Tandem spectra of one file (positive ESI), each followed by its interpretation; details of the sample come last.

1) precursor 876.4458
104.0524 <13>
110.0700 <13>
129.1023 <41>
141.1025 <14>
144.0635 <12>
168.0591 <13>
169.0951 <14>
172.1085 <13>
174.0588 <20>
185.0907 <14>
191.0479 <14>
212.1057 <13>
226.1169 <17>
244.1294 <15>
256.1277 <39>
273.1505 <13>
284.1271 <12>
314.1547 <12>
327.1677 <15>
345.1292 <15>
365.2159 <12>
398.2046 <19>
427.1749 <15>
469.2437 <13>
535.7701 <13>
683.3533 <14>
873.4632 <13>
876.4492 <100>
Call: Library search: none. No confident formula. Low-mass fragments fit 141.1025 C7H13N2O+. RT = 3.9 min

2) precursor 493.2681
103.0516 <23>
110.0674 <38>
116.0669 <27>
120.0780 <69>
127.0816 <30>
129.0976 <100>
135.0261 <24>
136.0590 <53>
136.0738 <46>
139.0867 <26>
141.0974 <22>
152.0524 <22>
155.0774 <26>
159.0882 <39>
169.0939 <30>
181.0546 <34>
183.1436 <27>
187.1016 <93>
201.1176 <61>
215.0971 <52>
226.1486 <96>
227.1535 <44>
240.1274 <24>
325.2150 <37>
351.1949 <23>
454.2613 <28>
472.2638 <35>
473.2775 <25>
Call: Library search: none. No confident formula. Low-mass fragments fit 139.0867 C7H11N2O+. RT = 4.0 min

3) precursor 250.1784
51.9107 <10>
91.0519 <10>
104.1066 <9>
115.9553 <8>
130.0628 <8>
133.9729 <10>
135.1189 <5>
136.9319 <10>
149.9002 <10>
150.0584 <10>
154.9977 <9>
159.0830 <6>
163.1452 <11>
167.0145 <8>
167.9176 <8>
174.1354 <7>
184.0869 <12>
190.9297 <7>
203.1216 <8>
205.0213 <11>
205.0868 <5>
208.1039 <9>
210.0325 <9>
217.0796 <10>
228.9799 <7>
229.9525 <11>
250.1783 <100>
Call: Tentative composition C13H25NNaO2+. Another ion of the same compound would help confirm this. RT = 3.9 min

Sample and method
Organism or sample type: Homo sapiens
Acquired on: maXis
Sample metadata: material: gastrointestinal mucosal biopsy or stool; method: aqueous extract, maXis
Data set: Human dataset
